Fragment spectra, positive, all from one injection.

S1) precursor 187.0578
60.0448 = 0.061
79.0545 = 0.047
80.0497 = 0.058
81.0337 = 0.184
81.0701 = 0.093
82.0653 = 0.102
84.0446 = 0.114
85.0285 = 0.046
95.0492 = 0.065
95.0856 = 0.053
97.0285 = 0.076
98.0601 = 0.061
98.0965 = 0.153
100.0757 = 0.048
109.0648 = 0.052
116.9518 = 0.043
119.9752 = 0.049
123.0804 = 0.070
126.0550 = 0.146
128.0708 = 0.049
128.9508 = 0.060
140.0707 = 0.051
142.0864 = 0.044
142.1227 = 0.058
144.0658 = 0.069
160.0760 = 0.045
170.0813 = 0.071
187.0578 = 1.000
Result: Ion formula probably C6H12NaO5+. Another ion of the same compound would help confirm this. RT 0.4 min.

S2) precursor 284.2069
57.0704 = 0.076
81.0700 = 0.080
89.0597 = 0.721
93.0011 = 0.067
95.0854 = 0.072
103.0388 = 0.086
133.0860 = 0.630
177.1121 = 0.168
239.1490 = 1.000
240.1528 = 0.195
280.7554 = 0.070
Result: [M+NH4]+ of C12H26O6; best candidate, uncertain: 3,6,9,12,15-Pentaoxaheptadecan-1-ol, CCOCCOCCOCCOCCOCCO. Estimated probability 0.53. RT 0.7 min.
Candidates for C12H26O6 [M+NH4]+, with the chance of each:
0.53 3,6,9,12,15-Pentaoxaheptadecan-1-ol, CCOCCOCCOCCOCCOCCO
0.47 not listed
Peak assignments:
57.0704 C4H9+
81.0700 C6H9+
89.0597 C4H9O2+
95.0854 C7H11+
103.0388 C4H7O3+
133.0860 C6H13O3+
239.1490 C10H23O6+ (loss of C2H7N)

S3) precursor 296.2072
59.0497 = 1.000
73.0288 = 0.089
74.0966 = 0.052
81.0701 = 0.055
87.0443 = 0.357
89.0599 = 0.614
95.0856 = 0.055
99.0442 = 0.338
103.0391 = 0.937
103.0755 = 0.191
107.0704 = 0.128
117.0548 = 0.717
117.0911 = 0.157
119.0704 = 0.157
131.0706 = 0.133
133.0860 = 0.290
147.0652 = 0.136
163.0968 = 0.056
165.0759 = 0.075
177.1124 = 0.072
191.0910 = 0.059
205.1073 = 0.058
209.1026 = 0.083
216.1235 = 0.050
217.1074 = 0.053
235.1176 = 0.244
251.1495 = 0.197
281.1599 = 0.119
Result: Ion formula probably C13H30NO6+. Estimated probability 0.59. RT 1.3 min.
Peak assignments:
59.0497 C3H7O+
73.0288 C3H5O2+
74.0966 C4H12N+
81.0701 C6H9+
87.0443 C4H7O2+
89.0599 C4H9O2+
95.0856 C7H11+
99.0442 C5H7O2+
103.0391 C4H7O3+
103.0755 C5H11O2+
107.0704 C4H11O3+
117.0548 C5H9O3+
117.0911 C6H13O2+
119.0704 C5H11O3+
131.0706 C6H11O3+
133.0860 C6H13O3+
147.0652 C6H11O4+
163.0968 C7H15O4+
165.0759 C6H13O5+
177.1124 C8H17O4+
209.1026 C8H17O6+ (loss of C5H13N)
216.1235 C10H18NO4+ (loss of C3H12O2)
251.1495 C11H23O6+ (loss of C2H7N)

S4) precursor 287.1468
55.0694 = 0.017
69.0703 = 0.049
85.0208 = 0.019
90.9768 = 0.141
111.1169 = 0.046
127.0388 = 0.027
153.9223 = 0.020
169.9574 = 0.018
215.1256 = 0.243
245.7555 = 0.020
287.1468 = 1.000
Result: C12H24NaO6+; most likely C12H24O6 as [M+Na]+. No structure assigned. A better scan would help confirm this. Estimated probability 0.93. RT 2.2 min.
Candidates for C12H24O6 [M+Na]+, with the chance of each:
0.28 3-[2-[2-(2-propoxyethoxy)ethoxy]ethoxy]propanoic acid, CCCOCCOCCOCCOCCC(=O)O
0.72 not listed
Peak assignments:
69.0703 C5H9+
111.1169 C8H15+
127.0388 C6H7O3+
215.1256 C9H20NaO4+ (loss of C3H4O2)
287.1468 C12H24NaO6+ precursor

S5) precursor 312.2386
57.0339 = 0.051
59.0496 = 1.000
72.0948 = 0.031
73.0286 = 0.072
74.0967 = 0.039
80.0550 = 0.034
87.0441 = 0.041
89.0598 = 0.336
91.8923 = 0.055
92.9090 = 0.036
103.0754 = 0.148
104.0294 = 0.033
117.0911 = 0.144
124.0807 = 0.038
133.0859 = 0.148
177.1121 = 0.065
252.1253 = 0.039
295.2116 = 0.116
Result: C14H34NO6+; most likely C14H30O6 as [M+NH4]+. No structure assigned. Class: Organooxygen compounds. Estimated probability 0.89. RT 2.4 min.
Candidates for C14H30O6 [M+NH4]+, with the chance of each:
0.20 COCCOCCCOCCCOCCOCCOC (in silico)
0.80 not listed
Peak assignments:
57.0339 C3H5O+
59.0496 C3H7O+
73.0286 C3H5O2+
87.0441 C4H7O2+
89.0598 C4H9O2+
103.0754 C5H11O2+
117.0911 C6H13O2+
133.0859 C6H13O3+
295.2116 C14H31O6+ (loss of NH3)

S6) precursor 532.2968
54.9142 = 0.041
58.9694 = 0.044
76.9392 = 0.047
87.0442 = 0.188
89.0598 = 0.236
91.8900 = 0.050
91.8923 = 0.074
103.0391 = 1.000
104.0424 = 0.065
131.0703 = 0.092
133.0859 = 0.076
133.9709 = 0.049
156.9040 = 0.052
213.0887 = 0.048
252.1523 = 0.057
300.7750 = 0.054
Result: Ion formula probably C22H46NO13+. The call may need more than this one scan. Estimated probability 0.74. RT 2.5 min.
Candidates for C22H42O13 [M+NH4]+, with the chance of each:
0.08 O=C(O)CCC(=O)OCCOCCOCCOCCOCCOCCOCCOCCOCCO (in silico)
0.06 O=C(O)CCOCCOCCOCCOCCOCCOCCOCCOCCOCCC(=O)O
0.86 not listed
Peak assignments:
87.0442 C4H7O2+
89.0598 C4H9O2+
103.0391 C4H7O3+
131.0703 C6H11O3+
133.0859 C6H13O3+

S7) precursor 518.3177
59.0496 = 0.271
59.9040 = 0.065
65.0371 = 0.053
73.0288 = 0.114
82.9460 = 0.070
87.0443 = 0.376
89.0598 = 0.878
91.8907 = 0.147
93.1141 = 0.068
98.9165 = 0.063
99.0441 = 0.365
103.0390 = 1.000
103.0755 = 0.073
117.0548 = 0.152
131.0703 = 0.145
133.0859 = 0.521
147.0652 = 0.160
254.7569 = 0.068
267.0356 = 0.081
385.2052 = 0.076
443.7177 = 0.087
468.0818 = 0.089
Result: Ion formula probably C22H48NO12+. The call may need more than this one scan. Estimated probability 0.82. RT 2.6 min.
Peak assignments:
59.0496 C3H7O+
73.0288 C3H5O2+
87.0443 C4H7O2+
89.0598 C4H9O2+
99.0441 C5H7O2+
103.0390 C4H7O3+
103.0755 C5H11O2+
117.0548 C5H9O3+
131.0703 C6H11O3+
133.0859 C6H13O3+
147.0652 C6H11O4+
267.0356 C8H11O10+

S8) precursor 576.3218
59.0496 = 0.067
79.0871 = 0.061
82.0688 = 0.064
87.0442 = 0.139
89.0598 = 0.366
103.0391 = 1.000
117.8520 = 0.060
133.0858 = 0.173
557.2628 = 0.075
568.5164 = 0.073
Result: C24H50NO14+; most likely C24H46O14 as [M+NH4]+. No structure assigned. Estimated probability 0.81. RT 2.6 min.
Candidates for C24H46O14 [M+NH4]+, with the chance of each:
0.23 COC(=O)CCOCCOCCOCCOCCOCCOCCOCCOCCOCCOCC(=O)O
0.21 CC(=O)OCCOCCOCCOCCOCCOCCOCCOCCOCCOCCOCC(=O)O
0.14 O=CCOCCOCCOCCOCCOCCOCCOCCOCCOCCOCCOCC(=O)O
0.42 not listed
Peak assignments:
59.0496 C3H7O+
87.0442 C4H7O2+
89.0598 C4H9O2+
103.0391 C4H7O3+
133.0858 C6H13O3+

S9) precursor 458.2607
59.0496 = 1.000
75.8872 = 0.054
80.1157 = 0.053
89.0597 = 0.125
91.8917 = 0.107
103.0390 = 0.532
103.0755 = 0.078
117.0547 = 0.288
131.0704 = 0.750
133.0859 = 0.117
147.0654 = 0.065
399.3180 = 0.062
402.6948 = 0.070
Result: Low-mass fragments fit 147.0654 C6H11O4+, 133.0859 C6H13O3+, 131.0704 C6H11O3+, 117.0547 C5H9O3+, 103.0755 C5H11O2+, 103.0390 C4H7O3+, 89.0597 C4H9O2+, 59.0496 C3H7O+. Tentative formulas, best first: C19H40NO11+ (score 0.39, explains 77%). RT 2.7 min.

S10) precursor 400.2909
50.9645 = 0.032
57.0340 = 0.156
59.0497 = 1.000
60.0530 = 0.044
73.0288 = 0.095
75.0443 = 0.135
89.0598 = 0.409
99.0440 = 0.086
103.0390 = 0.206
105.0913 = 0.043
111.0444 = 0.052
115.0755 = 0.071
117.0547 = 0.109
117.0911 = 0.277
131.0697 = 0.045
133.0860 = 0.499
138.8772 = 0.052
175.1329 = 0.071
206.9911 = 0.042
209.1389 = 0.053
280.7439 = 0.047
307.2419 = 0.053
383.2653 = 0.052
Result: C18H42NO8+; most likely C18H38O8 as [M+NH4]+. No structure assigned. Estimated probability 0.85. RT 2.8 min.
Candidates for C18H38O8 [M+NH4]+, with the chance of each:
0.17 CC(CO)OCC(C)OCC(C)OCC(C)OCCOCCOCCO (in silico)
0.83 not listed
Peak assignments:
57.0340 C3H5O+
59.0497 C3H7O+
73.0288 C3H5O2+
75.0443 C3H7O2+
89.0598 C4H9O2+
99.0440 C5H7O2+
103.0390 C4H7O3+
105.0913 C5H13O2+
111.0444 C6H7O2+
115.0755 C6H11O2+
117.0547 C5H9O3+
117.0911 C6H13O2+
131.0697 C6H11O3+
133.0860 C6H13O3+
175.1329 C9H19O3+
209.1389 C9H21O5+
383.2653 C18H39O8+ (loss of NH3)

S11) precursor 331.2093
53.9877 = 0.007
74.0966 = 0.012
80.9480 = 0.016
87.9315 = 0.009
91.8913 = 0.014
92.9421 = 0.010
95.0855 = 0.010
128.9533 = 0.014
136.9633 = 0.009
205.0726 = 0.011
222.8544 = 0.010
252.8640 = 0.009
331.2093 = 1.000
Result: Ion formula C15H32NaO6+; adduct and structure open. Another ion of the same compound would help confirm this. RT 2.8 min.

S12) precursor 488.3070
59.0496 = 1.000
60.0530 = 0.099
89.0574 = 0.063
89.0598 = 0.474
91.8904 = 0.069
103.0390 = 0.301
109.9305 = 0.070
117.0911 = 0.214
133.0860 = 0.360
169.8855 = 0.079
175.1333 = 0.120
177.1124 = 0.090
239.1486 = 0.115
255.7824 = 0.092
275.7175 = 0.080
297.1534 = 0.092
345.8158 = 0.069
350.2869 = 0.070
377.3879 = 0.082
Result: Tentative formulas, best first: C21H46NO11+ (score 0.75, explains 58%). The first would be C21H42O11 as [M+NH4]+. Assuming C21H46NO11+: fragment formulas: 239.1486 C10H23O6+, 177.1124 C8H17O4+, 175.1333 C9H19O3+, 133.0860 C6H13O3+, 117.0911 C6H13O2+, 103.0390 C4H7O3+, 89.0598 C4H9O2+, 59.0496 C3H7O+. RT 2.9 min.

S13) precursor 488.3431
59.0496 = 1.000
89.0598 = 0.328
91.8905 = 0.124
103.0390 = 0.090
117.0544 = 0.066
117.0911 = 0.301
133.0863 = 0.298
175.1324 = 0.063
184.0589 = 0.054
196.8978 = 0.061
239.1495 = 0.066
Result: Ion formula probably C22H50NO10+. The call may need more than this one scan. Estimated probability 0.56. RT 2.9 min.
Candidates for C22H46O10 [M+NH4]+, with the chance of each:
0.19 CC(C)(C)OCCOCCOCCOCCOCCOCCOCCOCCOCCO
0.07 CCCCOCCOCCOCCOCCOCCOCCOCCOCCOCCO
0.04 CCC(C)OCCOCCOCCOCCOCCOCCOCCOCCOCCO
0.70 not listed
Peak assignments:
59.0496 C3H7O+
89.0598 C4H9O2+
103.0390 C4H7O3+
117.0544 C5H9O3+
117.0911 C6H13O2+
133.0863 C6H13O3+
175.1324 C9H19O3+
239.1495 C10H23O6+

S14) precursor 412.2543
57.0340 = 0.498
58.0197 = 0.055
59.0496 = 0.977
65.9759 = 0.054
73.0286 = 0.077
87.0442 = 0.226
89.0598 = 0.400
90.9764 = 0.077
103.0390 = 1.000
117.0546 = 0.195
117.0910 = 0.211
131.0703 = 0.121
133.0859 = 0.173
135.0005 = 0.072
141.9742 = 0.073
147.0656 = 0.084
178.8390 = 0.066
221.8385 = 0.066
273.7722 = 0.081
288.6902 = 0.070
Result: Ion formula probably C18H38NO9+. The call may need more than this one scan. Estimated probability 0.59. RT 3.0 min.
Peak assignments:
57.0340 C3H5O+
59.0496 C3H7O+
73.0286 C3H5O2+
87.0442 C4H7O2+
89.0598 C4H9O2+
103.0390 C4H7O3+
117.0546 C5H9O3+
117.0910 C6H13O2+
131.0703 C6H11O3+
133.0859 C6H13O3+
147.0656 C6H11O4+

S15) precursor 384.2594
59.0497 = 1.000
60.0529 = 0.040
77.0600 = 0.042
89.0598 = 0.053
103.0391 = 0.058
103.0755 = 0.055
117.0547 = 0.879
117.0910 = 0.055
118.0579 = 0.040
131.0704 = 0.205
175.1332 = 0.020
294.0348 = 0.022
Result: C17H38NO8+; most likely C17H34O8 as [M+NH4]+. No structure assigned. Estimated probability 0.89. RT 3.0 min.
Peak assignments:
59.0497 C3H7O+
77.0600 C3H9O2+
89.0598 C4H9O2+
103.0391 C4H7O3+
103.0755 C5H11O2+
117.0547 C5H9O3+
117.0910 C6H13O2+
131.0704 C6H11O3+

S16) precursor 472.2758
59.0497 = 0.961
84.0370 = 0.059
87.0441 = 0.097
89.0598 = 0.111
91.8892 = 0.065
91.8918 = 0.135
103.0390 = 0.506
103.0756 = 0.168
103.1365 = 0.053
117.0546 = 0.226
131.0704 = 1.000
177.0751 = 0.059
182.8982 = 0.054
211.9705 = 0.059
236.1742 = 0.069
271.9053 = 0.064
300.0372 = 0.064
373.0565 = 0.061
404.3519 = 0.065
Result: [M+NH4]+ of C20H38O11; best candidate, uncertain: CCOC(=O)COCCOCCOCCOCCOCCOCCOCC(=O)OCC. Estimated probability 0.55. RT 3.0 min.
Candidates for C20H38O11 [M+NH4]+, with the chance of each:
0.55 CCOC(=O)COCCOCCOCCOCCOCCOCCOCC(=O)OCC
0.45 not listed
Peak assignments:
59.0497 C3H7O+
87.0441 C4H7O2+
89.0598 C4H9O2+
103.0390 C4H7O3+
103.0756 C5H11O2+
117.0546 C5H9O3+
131.0704 C6H11O3+
177.0751 C7H13O5+

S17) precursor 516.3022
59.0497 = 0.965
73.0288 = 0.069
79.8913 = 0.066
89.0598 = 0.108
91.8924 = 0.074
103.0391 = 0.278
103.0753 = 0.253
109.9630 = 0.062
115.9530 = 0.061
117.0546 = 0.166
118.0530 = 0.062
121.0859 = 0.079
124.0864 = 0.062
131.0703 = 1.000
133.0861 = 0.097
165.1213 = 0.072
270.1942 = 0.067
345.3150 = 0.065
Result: Low-mass fragments fit 133.0861 C6H13O3+, 131.0703 C6H11O3+, 121.0859 C5H13O3+, 117.0546 C5H9O3+, 103.0753 C5H11O2+, 103.0391 C4H7O3+, 89.0598 C4H9O2+, 73.0288 C3H5O2+, 59.0497 C3H7O+. RT 3.0 min.

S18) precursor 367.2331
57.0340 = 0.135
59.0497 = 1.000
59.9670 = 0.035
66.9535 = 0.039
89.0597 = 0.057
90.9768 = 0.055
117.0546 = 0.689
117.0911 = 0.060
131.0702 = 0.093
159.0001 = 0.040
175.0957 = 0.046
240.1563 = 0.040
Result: Ion formula probably C17H35O8+. Estimated probability 0.51. RT 3.1 min.
Peak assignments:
57.0340 C3H5O+
59.0497 C3H7O+
89.0597 C4H9O2+
117.0546 C5H9O3+
117.0911 C6H13O2+
131.0702 C6H11O3+
175.0957 C8H15O4+

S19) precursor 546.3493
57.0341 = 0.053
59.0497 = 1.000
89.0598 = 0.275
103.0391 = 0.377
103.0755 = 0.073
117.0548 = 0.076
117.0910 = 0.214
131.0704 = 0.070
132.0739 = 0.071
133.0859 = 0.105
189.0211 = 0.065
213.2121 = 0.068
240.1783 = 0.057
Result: C24H52NO12+; most likely C24H48O12 as [M+NH4]+. No structure assigned. Estimated probability 0.88. RT 3.1 min.
Candidates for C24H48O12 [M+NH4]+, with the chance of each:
0.16 CC(C)(C)OC(=O)COCCOCCOCCOCCOCCOCCOCCOCCOCCO
0.05 COCCOCCOCCOCCOCCOCCOCCOCCOCCOCC(=O)OC(C)C (in silico)
0.79 not listed
Peak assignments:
57.0341 C3H5O+
59.0497 C3H7O+
89.0598 C4H9O2+
103.0391 C4H7O3+
103.0755 C5H11O2+
117.0548 C5H9O3+
117.0910 C6H13O2+
131.0704 C6H11O3+
133.0859 C6H13O3+

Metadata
Source: Homo sapiens
MS platform: Q Exactive
Sample metadata: material: human milk
Keywords: Human milk, Breastmilk
MassIVE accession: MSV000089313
